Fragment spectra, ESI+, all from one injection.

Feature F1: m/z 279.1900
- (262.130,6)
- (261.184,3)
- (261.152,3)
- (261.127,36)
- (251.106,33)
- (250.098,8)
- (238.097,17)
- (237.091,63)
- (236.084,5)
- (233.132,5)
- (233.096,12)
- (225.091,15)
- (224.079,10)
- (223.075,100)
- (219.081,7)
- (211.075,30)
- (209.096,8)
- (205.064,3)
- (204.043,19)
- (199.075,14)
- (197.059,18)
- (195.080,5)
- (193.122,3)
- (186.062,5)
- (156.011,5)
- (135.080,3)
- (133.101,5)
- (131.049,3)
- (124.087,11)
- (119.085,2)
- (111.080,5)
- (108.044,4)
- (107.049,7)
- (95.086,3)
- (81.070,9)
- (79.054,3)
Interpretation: By mass alone: 124.087 C6H10N3+, 81.070 C6H9+. No formula scored well. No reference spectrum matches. tR 207 s.

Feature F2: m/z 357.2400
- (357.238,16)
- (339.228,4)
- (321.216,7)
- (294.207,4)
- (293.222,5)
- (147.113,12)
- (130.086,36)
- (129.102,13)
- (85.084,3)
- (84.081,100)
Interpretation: By mass alone: 147.113 C6H15N2O2+, 130.086 C6H12NO2+, 129.102 C6H13N2O+, 84.081 C5H10N+. No formula scored well. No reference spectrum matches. tR 231 s.

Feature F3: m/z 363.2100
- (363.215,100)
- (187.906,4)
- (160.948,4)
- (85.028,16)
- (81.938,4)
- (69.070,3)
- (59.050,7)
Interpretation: By mass alone: 85.028 C4H5O2+, 69.070 C5H9+, 59.050 C3H7O+. Candidate ion formulas, none certain: C20H31N2O2S+ 0.18. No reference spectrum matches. tR 236 s.

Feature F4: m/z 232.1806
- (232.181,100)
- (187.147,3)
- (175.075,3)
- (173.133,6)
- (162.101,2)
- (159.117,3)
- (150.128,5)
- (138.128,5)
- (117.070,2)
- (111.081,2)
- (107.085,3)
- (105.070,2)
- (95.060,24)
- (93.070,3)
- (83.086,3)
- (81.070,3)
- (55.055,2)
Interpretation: Ion formula probably C14H22N3+. This spectrum alone may not be enough to confirm it. tR 242 s.
Assigned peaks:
  55.055 = C4H7+
  81.070 = C6H9+
  83.086 = C6H11+
  93.070 = C7H9+
  95.060 = C5H7N2+
  105.070 = C8H9+
  107.085 = C8H11+
  117.070 = C9H9+
  138.128 = C9H16N+ loss of C5H6N2
  150.128 = C10H16N+ loss of C4H6N2
  159.117 = C12H15+ loss of C2H7N3
  173.133 = C13H17+ loss of CH5N3
  232.181 = precursor

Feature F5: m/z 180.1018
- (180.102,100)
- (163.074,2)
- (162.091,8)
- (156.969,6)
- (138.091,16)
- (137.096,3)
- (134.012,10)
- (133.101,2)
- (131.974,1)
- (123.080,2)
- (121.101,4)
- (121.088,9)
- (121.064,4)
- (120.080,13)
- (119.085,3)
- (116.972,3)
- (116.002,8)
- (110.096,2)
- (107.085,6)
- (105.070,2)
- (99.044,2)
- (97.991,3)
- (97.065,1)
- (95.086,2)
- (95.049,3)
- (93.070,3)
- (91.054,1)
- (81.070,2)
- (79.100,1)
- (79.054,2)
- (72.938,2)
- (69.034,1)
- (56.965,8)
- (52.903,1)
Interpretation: Likely formula C10H13NO2 ([M+H]+, ion C10H14NO2+). tR 268 s.
Assigned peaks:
  69.034 = C4H5O+
  79.054 = C6H7+
  81.070 = C6H9+ loss of C4H5NO2
  91.054 = C7H7+ loss of C3H7NO2
  93.070 = C7H9+ loss of C3H5NO2
  95.049 = C6H7O+ loss of C4H7NO
  95.086 = C7H11+ loss of C3H3NO2
  97.065 = C6H9O+ loss of C4H5NO
  99.044 = C5H7O2+ loss of C5H7N
  105.070 = C8H9+ loss of C2H5NO2
  107.085 = C8H11+ loss of C2H3NO2
  110.096 = C7H12N+ loss of C3H2O2
  119.085 = C9H11+ loss of CH3NO2
  120.080 = C8H10N+ loss of C2H4O2
  121.064 = C8H9O+ loss of C2H5NO
  121.088 = C8H11N+•
  121.101 = C9H13+ loss of CHNO2
  123.080 = C8H11O+ loss of C2H3NO
  137.096 = C9H13O+ loss of HNCO
  138.091 = C8H12NO+ loss of C2H2O
  162.091 = C10H12NO+ loss of H2O
  180.102 = precursor

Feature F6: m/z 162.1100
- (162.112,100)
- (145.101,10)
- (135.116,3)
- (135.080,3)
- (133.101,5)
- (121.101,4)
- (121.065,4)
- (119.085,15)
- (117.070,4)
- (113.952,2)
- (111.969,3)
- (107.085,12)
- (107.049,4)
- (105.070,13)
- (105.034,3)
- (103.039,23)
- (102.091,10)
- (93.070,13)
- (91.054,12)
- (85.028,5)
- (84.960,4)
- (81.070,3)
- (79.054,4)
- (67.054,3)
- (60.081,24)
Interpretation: The ion is C7H16NO3+. tR 292 s.

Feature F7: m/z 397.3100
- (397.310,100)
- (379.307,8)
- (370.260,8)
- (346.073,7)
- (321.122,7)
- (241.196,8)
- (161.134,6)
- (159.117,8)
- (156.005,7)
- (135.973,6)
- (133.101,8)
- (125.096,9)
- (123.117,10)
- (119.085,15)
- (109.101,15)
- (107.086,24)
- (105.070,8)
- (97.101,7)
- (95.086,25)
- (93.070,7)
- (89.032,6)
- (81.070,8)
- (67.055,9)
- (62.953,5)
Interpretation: Ion formula probably C27H41O2+. tR 350 s.
Assigned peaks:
  67.055 = C5H7+
  81.070 = C6H9+
  93.070 = C7H9+
  95.086 = C7H11+
  97.101 = C7H13+
  105.070 = C8H9+
  107.086 = C8H11+
  109.101 = C8H13+
  119.085 = C9H11+
  123.117 = C9H15+
  125.096 = C8H13O+
  133.101 = C10H13+
  159.117 = C12H15+
  241.196 = C18H25+
  397.310 = precursor

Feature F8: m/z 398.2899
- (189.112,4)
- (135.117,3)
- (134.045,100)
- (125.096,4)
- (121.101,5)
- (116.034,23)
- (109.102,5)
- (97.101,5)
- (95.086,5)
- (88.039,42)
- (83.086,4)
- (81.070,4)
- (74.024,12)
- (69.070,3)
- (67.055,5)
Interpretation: Tentatively the lipid FA 18:1 amide of aspartic acid (C22H39NO5, [M+H]+). tR 360 s.
Assigned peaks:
  67.055 = C5H7+
  74.024 = C2H4NO2+
  83.086 = C6H11+
  88.039 = C3H6NO2+
  95.086 = C7H11+
  97.101 = C7H13+
  109.102 = C8H13+
  116.034 = C4H6NO3+
  121.101 = C9H13+
  125.096 = C8H13O+
  134.045 = C4H8NO4+
  189.112 = C9H17O4+

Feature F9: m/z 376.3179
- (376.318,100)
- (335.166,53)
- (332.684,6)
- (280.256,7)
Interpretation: The ion is C22H43NNaO2+. This ion alone may not settle the call. tR 475 s.

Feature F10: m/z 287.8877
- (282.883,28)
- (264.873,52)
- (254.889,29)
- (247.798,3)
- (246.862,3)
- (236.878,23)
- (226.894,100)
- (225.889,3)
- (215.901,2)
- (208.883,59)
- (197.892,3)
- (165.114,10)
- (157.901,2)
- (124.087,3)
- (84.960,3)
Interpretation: Reads as inorganic or metal-containing ion. tR 720 s.

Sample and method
Organism or sample type: Homo sapiens
Mass spectrometer: Q Exactive
Material: stool
Treatment: baseline (normal sleep)
Time: visit 2
Extract: ethanol-water (9:1)
Method: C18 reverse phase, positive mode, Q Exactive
Title: ONR Primary - Stool
MassIVE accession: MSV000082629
